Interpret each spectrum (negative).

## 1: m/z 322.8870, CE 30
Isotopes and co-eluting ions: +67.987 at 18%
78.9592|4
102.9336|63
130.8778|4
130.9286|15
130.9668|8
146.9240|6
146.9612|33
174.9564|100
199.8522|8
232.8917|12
Likely inorganic or metal-containing ion. Confidence 0.80. tR 7.4 min.

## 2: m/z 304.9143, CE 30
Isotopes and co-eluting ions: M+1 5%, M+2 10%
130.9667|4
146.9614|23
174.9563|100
Likely inorganic or metal-containing ion. A better scan would help confirm this. Confidence 0.78. tR 7.4 min.

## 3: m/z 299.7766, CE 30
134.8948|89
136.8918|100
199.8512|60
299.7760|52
Likely inorganic or metal-containing ion. Confidence 0.80. The spectrum may be mixed. tR 7.5 min.

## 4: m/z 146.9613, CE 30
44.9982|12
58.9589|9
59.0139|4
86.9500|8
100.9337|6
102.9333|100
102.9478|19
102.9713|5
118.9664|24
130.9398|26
Likely inorganic or metal-containing ion. Confidence 0.80. The spectrum may be mixed. tR 7.4 min.

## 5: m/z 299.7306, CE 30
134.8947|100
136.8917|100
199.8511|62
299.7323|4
Likely inorganic or metal-containing ion. Confidence 0.80. tR 7.4 min.

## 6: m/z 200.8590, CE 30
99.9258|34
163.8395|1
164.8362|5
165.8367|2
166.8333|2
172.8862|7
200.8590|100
Likely inorganic or metal-containing ion. Confidence 0.80. tR 7.5 min.

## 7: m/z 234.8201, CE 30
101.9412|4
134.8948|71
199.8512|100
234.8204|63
Likely inorganic or metal-containing ion. Confidence 0.80. tR 7.4 min.

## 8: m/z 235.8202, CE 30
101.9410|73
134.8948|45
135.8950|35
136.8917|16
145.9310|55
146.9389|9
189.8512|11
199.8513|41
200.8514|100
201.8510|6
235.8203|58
Likely inorganic or metal-containing ion. Confidence 0.80. tR 7.5 min.

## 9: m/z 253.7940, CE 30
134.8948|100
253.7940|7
Likely inorganic or metal-containing ion. Confidence 0.80. tR 7.5 min.

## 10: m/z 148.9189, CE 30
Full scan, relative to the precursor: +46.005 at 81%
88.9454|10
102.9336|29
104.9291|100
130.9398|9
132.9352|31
Likely inorganic or metal-containing ion. Confidence 0.80. tR 7.4 min.

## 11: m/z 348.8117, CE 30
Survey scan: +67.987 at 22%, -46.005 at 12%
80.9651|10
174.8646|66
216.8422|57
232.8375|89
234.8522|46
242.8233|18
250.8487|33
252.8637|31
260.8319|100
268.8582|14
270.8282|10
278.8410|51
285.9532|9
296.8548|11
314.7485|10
Likely inorganic or metal-containing ion. Confidence 0.80. tR 7.4 min.

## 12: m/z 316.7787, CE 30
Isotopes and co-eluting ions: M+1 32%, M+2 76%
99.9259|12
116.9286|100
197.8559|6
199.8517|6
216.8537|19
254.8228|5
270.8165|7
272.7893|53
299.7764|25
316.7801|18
Likely inorganic or metal-containing ion. Confidence 0.80. tR 7.4 min.

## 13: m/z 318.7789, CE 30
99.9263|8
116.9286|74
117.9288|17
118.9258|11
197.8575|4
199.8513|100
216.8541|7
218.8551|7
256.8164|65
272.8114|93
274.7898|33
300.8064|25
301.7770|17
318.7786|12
Likely inorganic or metal-containing ion. Confidence 0.80. The spectrum may be mixed. tR 7.5 min.

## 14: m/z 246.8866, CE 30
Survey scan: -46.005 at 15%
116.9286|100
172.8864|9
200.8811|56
Likely inorganic or metal-containing ion. Confidence 0.80. tR 7.4 min.

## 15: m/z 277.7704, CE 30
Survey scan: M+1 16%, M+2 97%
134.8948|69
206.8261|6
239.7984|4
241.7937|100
Likely inorganic or metal-containing ion. Confidence 0.80. tR 7.4 min.

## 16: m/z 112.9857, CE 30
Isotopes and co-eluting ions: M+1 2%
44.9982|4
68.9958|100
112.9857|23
[M-H]- of C2HF3O2, probably Trifluoroacetic acid, O=C(O)C(F)(F)F. Confidence 0.82. tR 7.5 min.
Ranked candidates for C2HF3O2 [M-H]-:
  Trifluoroacetic acid, O=C(O)C(F)(F)F: 82%
  not listed: 18%
Peak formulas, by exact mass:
  m/z 112.9857 C2F3O2- (precursor)
  m/z 68.9958 CF3-

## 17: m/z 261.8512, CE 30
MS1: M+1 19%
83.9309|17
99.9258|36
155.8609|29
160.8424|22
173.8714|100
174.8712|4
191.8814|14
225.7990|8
Likely inorganic or metal-containing ion. Confidence 0.80. tR 7.5 min.

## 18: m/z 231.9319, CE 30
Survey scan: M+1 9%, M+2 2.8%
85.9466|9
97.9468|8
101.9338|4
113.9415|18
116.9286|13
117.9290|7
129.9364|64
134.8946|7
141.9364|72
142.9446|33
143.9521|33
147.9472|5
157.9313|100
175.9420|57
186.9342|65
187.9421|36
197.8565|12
Likely inorganic or metal-containing ion. Confidence 0.80. tR 7.4 min.

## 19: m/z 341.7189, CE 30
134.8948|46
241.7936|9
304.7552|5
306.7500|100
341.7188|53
Likely inorganic or metal-containing ion. Confidence 0.80. tR 7.4 min.

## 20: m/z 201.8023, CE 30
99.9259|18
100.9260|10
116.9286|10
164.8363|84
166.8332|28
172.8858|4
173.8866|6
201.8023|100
Likely inorganic or metal-containing ion. Confidence 0.80. tR 7.4 min.

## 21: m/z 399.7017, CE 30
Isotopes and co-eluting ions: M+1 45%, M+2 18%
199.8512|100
Likely inorganic or metal-containing ion. Confidence 0.80. tR 7.5 min.

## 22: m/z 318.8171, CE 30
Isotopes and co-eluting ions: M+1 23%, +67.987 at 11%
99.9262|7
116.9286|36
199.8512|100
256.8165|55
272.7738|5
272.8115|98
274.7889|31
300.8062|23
Likely inorganic or metal-containing ion. Confidence 0.80. tR 7.4 min.

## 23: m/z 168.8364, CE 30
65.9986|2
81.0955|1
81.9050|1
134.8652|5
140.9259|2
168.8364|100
Likely inorganic or metal-containing ion. Confidence 0.65. tR 7.4 min.

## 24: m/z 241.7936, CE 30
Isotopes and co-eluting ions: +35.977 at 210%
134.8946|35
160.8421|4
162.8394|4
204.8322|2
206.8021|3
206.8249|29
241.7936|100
Likely inorganic or metal-containing ion. Confidence 0.80. tR 7.5 min.

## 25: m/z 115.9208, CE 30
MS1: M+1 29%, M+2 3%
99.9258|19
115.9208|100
Likely inorganic or metal-containing ion. A better scan would help confirm this. Confidence 0.78. tR 7.5 min.

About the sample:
Sample origin: Lacticaseibacillus casei
MS platform: Thermo Orbitrap Exploris 120
This injection: genotype: evolved strain; material: bacterial cells; medium: MRS; treatment: hydrogen peroxide oxidative stress; method: negative ion mode, reversed phase; dose: 1.5 mM; time: 2 hours
Data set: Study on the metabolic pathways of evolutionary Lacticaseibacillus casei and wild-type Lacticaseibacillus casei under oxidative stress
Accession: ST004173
